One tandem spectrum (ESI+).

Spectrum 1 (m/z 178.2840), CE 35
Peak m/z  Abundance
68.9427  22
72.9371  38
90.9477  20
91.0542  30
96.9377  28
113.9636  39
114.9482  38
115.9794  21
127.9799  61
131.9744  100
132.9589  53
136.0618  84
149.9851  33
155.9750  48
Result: Unknown. The spectrum may be mixed. Observed at 0.0 min.

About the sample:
Organism or sample type: Homo sapiens
MS platform: Thermo Orbitrap Fusion Lumos Tribrid
Study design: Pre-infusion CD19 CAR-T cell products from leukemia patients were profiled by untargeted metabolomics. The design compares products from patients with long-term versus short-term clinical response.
Material: pre-infusion CD19 CAR-T cells
Method: reversed-phase positive mode
Clinical group: leukemia
Sample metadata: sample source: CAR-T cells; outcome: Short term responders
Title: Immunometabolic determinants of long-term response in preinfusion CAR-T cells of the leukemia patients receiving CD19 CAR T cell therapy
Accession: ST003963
